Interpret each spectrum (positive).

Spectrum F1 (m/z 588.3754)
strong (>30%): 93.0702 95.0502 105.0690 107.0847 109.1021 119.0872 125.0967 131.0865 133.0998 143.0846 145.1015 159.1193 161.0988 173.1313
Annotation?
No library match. No confident formula. Fragments with one fitting formula: 145.1015 C11H13+, 143.0846 C11H11+, 131.0865 C10H11+, 125.0967 C8H13O+, 109.1021 C8H13+, 107.0847 C8H11+, 105.0690 C8H9+, 93.0702 C7H9+. Retention 2.8 min.

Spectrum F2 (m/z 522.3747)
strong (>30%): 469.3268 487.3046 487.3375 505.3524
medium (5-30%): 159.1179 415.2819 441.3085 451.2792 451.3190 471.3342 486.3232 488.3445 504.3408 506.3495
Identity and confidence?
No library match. No confident formula. Neutral losses: H2O + NH3 to 487.3375. Retention 2.8 min.

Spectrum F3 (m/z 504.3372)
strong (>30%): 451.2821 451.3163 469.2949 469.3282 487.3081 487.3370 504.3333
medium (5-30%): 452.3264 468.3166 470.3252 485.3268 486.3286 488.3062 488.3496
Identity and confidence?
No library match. No confident formula. Neutral losses: NH3 to 487.3081. Retention 2.8 min.

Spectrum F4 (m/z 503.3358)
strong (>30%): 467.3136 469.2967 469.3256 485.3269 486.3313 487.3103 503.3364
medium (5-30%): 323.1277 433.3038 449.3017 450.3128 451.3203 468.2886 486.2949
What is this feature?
Composition C30H47O6+; not identified further. A better scan would help confirm this. (p = 0.95). Retention 3.0 min.

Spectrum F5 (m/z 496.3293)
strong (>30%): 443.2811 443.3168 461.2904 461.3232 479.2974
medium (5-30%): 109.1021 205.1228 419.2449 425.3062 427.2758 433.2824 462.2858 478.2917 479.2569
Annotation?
Tentative composition C27H46NO7+. Retention 2.9 min.

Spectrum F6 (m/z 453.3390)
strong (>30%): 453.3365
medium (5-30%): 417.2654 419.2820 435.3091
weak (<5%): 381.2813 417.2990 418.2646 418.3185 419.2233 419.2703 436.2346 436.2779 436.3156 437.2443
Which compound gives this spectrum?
Tentative composition C30H45O3+. This spectrum alone may not be enough to confirm it. Retention 2.9 min.

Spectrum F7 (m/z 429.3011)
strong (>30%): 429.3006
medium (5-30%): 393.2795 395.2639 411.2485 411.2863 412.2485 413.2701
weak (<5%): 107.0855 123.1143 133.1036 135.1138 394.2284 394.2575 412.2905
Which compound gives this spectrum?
Tentative composition C27H41O4+. Retention 2.9 min.

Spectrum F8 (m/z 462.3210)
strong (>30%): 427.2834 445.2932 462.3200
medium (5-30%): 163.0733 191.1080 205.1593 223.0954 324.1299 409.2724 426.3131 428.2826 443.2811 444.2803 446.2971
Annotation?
Tentative composition C27H44NO5+. A better scan would help confirm this. (p = 0.74). Retention 3.1 min.

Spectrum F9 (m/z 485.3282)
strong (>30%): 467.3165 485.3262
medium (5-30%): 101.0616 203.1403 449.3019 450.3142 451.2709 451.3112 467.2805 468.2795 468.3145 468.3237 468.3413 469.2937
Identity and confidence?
Composition C30H45O5+; not identified further. Retention 2.9 min.

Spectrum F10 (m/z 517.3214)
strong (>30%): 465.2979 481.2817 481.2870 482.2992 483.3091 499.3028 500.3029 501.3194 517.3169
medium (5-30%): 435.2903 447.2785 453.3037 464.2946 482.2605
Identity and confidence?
Tentative composition C30H45O7+. A better scan would help confirm this. Retention 3.0 min.

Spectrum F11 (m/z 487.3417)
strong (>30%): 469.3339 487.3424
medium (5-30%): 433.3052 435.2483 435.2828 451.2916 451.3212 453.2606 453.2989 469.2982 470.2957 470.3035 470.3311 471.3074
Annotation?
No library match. No confident formula. Retention 2.8 min.

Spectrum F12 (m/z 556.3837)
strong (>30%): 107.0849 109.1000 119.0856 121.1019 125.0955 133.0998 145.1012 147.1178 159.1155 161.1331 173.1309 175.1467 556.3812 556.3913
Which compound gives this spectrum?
Composition C30H54NO8+; not identified further. Retention 3.0 min.

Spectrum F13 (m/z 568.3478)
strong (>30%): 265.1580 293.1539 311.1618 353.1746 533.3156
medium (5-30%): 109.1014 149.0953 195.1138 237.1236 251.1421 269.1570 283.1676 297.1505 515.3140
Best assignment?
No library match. No confident formula. Fragments with one fitting formula: 109.1014 C8H13+. Retention 3.0 min.

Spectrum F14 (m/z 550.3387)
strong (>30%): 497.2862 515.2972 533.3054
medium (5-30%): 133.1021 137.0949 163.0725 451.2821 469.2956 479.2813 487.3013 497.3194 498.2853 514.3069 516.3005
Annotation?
Tentative composition C30H48NO8+. Retention 2.8 min.

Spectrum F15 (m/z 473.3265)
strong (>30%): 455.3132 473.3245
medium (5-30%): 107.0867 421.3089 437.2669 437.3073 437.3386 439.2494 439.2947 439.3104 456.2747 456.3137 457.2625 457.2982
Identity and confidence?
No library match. No confident formula. Neutral losses: H2O to 455.3132. Retention 3.1 min.

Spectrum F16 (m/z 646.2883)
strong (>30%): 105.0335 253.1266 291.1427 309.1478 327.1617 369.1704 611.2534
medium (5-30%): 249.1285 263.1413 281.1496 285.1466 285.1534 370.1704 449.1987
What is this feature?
Tentative composition C33H44NO12+. (p = 0.88). Retention 3.2 min.

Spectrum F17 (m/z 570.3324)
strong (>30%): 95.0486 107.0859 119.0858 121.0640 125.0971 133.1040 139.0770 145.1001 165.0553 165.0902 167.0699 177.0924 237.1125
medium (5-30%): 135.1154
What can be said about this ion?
Tentative composition C29H48NO10+. (p = 0.76). Retention 3.1 min.

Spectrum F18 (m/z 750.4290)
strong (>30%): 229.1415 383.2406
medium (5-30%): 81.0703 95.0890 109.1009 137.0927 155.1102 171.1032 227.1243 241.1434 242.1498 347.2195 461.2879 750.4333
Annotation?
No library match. No confident formula. Fragments with one fitting formula: 109.1009 C8H13+, 81.0703 C6H9+. Retention 2.9 min.

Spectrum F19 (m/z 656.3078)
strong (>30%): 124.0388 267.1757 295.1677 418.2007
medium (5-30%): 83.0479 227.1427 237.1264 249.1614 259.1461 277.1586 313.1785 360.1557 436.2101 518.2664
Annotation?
Likely formula C35H45NO11 ([M+H]+, ion C35H46NO11+). A better scan would help confirm this. (p = 0.72). Retention 3.1 min.
Ranked candidates for C35H45NO11 [M+H]+: C=C1CC(OC(C)=O)C(OC(=O)c2cccnc2)C(C)(C)C=CC(C)C(=O)C2(OC(C)=O)CC(C)C(OC(=O)CC)C2C1OC(C)=O 33% | not listed 67%

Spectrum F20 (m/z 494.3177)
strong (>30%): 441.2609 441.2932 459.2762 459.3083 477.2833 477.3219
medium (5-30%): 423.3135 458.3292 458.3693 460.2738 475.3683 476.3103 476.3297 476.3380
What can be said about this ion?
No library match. No confident formula. Retention 2.8 min.

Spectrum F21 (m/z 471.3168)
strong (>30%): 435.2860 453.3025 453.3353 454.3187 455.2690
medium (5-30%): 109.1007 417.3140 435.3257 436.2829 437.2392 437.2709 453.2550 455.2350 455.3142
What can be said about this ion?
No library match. No confident formula. Neutral losses: H2O to 453.3025. Fragments with one fitting formula: 109.1007 C8H13+. Retention 2.8 min.

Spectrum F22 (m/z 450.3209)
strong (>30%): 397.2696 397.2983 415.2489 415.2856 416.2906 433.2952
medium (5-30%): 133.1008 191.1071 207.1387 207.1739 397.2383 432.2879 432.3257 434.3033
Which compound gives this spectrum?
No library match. No confident formula. Retention 3.0 min.

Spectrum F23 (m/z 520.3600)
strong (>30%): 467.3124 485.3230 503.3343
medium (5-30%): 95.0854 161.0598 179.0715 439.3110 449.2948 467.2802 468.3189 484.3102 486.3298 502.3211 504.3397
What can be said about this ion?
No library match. No confident formula. Fragments with one fitting formula: 95.0854 C7H11+. Retention 2.8 min.

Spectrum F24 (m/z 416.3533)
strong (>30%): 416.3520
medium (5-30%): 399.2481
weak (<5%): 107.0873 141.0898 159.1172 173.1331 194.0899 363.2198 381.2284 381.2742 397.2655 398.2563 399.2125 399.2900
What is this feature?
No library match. No confident formula. Fragments with one fitting formula: 173.1331 C13H17+, 159.1172 C12H15+. Retention 2.9 min.

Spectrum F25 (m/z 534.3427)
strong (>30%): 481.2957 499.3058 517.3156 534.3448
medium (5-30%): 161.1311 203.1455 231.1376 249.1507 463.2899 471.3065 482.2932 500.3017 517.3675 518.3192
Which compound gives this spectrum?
Tentative composition C30H48NO7+. (p = 0.54). Retention 2.9 min.

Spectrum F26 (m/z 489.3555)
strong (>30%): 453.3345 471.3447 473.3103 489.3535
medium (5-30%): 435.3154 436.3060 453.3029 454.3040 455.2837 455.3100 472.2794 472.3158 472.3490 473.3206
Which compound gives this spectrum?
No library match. No confident formula. Neutral losses: H2O to 471.3447. Retention 3.1 min.

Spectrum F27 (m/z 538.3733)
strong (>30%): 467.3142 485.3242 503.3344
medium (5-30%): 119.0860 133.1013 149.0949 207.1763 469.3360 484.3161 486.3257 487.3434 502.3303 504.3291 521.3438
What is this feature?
Tentative composition C30H52NO7+. This spectrum alone may not be enough to confirm it. (p = 0.59). Retention 3.0 min.

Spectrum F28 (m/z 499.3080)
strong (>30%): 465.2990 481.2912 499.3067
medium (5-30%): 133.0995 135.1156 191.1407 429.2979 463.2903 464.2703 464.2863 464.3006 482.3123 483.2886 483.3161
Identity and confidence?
Tentative composition C30H43O6+. Retention 3.1 min.

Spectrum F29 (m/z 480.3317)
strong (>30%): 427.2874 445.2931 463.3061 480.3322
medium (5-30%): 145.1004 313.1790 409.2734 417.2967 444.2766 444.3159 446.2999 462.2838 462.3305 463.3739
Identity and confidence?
Tentative composition C27H46NO6+. A better scan would help confirm this. (p = 0.70). Retention 2.9 min.

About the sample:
Source given for the study: eudicotyledons
Mass spectrometer: Maxis II q-TOF
Preparation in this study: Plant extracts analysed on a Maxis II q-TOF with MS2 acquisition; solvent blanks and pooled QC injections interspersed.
Project: Various plant parts
Keywords: Euphorbia, LC-MS
